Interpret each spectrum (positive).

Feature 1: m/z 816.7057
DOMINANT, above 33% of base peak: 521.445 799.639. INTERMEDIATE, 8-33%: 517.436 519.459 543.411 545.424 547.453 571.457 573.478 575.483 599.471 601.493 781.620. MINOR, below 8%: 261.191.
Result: Ion formula C51H94NO6+; adduct and structure open. Elutes at 1574 s.

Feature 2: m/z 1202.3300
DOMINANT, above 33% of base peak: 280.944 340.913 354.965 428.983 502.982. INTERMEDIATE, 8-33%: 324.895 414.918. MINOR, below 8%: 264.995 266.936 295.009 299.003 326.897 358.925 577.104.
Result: Likely siloxane background ion. This scan alone may not settle the call. Elutes at 1543 s.

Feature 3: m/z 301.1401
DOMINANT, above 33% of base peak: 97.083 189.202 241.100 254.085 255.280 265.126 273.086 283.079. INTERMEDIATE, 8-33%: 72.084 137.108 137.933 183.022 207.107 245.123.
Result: Ion formula probably C16H22NaO4+. This scan alone may not settle the call. Elutes at 1512 s.

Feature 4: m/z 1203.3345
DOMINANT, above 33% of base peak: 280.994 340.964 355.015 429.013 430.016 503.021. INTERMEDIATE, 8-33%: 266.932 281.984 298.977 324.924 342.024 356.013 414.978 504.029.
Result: Likely siloxane background ion. This scan alone may not settle the call. Elutes at 1541 s.

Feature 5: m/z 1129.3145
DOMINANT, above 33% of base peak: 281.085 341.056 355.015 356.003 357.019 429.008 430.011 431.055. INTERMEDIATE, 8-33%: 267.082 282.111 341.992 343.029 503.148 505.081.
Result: Likely siloxane background ion. This scan alone may not settle the call. Elutes at 1522 s.

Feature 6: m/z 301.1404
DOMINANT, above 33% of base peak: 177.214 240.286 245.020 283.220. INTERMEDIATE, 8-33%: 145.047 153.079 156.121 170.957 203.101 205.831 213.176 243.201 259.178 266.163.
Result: Ion formula probably C16H22NaO4+. This scan alone may not settle the call. Elutes at 1550 s.

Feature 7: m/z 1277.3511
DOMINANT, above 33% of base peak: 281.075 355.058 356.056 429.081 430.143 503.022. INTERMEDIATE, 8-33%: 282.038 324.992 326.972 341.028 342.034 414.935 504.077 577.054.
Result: Likely siloxane background ion. This scan alone may not settle the call. Elutes at 1561 s.

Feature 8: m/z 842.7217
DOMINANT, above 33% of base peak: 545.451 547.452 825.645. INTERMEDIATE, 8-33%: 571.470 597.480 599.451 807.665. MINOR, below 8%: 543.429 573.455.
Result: Ion formula C53H96NO6+; adduct and structure open. Much of the strong signal is not assigned to this ion. Elutes at 1572 s.

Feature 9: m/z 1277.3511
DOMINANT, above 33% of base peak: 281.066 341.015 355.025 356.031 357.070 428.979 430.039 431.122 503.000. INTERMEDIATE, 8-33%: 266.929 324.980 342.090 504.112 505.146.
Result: Likely siloxane background ion. This scan alone may not settle the call. Elutes at 1561 s.

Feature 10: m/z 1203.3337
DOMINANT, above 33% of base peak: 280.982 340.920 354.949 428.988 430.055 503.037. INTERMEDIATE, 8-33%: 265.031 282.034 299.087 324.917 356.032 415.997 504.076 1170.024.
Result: Likely siloxane background ion. This scan alone may not settle the call. Elutes at 1552 s.

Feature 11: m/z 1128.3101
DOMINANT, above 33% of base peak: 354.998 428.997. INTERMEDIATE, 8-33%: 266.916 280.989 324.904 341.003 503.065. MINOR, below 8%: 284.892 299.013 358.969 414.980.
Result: Likely siloxane background ion. This scan alone may not settle the call. Elutes at 1531 s.

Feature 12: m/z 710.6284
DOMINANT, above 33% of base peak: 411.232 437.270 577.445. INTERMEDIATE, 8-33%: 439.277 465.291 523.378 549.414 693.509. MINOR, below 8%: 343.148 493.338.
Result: Ion formula C43H84NO6+; adduct and structure open. This scan alone may not settle the call. Much of the strong signal is not assigned to this ion. Elutes at 1520 s.

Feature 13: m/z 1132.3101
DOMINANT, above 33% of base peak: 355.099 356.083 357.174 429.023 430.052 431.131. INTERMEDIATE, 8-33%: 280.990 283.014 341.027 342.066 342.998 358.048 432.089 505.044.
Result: Likely siloxane background ion. This scan alone may not settle the call. Elutes at 1531 s.

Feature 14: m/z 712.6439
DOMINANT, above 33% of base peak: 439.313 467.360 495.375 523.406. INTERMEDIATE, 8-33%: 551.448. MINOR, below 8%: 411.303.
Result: Ion formula C43H86NO6+; adduct and structure open. This scan alone may not settle the call. Much of the strong signal is not assigned to this ion. Elutes at 1555 s.

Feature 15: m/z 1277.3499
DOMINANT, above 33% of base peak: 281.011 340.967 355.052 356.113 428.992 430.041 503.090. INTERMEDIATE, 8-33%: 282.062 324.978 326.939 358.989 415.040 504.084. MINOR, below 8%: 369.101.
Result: Likely siloxane background ion. This scan alone may not settle the call. Elutes at 1570 s.

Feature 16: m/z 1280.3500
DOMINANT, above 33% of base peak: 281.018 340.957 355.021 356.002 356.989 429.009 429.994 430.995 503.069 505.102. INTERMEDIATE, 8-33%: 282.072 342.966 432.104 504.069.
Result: Likely siloxane background ion. This scan alone may not settle the call. Elutes at 1562 s.

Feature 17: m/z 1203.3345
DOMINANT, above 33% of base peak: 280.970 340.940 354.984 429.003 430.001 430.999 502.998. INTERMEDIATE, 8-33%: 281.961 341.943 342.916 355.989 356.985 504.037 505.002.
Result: Likely siloxane background ion. This scan alone may not settle the call. Elutes at 1541 s.

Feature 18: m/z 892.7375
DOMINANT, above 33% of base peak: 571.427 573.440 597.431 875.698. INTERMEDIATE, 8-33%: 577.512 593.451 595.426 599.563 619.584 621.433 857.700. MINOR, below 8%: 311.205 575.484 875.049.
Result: Ion formula probably C57H98NO6+. Elutes at 1568 s.

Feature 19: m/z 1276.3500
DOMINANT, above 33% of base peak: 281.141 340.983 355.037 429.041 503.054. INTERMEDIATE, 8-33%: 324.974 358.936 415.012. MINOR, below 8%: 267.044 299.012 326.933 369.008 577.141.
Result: Likely siloxane background ion. This scan alone may not settle the call. Elutes at 1562 s.

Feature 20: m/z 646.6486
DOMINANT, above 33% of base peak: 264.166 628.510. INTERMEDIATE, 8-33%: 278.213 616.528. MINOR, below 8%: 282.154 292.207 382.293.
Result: Ion formula C43H84NO2+; adduct and structure open. This scan alone may not settle the call. Much of the strong signal is not assigned to this ion. Elutes at 1538 s.

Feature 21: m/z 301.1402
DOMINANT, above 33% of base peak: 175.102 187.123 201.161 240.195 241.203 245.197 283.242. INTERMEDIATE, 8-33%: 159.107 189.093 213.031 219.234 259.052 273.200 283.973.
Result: Ion formula probably C16H22NaO4+. This scan alone may not settle the call. Much of the strong signal is not assigned to this ion. Elutes at 1560 s.

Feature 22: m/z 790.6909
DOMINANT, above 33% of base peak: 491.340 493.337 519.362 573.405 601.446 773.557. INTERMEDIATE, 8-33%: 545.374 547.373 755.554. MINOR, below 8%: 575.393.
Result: Ion formula probably C49H92NO6+. This scan alone may not settle the call. Much of the strong signal is not assigned to this ion. Elutes at 1559 s.

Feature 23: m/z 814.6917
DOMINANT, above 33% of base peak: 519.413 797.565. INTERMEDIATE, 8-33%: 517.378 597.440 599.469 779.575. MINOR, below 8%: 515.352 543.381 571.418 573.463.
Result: Ion formula C51H92NO6+; adduct and structure open. This scan alone may not settle the call. Much of the strong signal is not assigned to this ion. Elutes at 1539 s.

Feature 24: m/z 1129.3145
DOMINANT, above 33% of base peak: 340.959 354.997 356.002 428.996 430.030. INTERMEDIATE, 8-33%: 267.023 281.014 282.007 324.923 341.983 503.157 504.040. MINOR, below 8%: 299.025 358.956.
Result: Likely siloxane background ion. This scan alone may not settle the call. Elutes at 1522 s.

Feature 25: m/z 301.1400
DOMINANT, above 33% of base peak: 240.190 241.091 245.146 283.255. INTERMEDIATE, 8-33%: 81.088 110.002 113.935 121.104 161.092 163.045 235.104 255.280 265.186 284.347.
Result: Ion formula probably C16H22NaO4+. This scan alone may not settle the call. Elutes at 1568 s.

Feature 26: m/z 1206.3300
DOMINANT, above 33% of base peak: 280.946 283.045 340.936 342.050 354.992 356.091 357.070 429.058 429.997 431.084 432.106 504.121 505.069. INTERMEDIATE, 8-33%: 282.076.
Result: Likely siloxane background ion. This scan alone may not settle the call. Elutes at 1544 s.

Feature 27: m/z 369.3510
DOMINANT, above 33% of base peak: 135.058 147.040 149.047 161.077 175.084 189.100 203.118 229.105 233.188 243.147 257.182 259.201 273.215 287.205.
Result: Ion formula C27H45+; adduct and structure open. This scan alone may not settle the call. Much of the strong signal is not assigned to this ion. Elutes at 1517 s.

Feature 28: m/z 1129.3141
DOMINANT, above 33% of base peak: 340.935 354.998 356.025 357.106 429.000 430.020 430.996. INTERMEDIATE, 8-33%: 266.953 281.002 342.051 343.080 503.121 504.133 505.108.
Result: Likely siloxane background ion. This scan alone may not settle the call. Elutes at 1530 s.

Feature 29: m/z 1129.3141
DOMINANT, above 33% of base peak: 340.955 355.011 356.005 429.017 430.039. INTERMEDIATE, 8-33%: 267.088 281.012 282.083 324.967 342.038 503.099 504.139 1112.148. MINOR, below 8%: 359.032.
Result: Likely siloxane background ion. This scan alone may not settle the call. Elutes at 1531 s.

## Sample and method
Instrument: LTQ Velos ETD
Method: LC-MS/MS lipidomics positive mode
Run type: pooled QC
Data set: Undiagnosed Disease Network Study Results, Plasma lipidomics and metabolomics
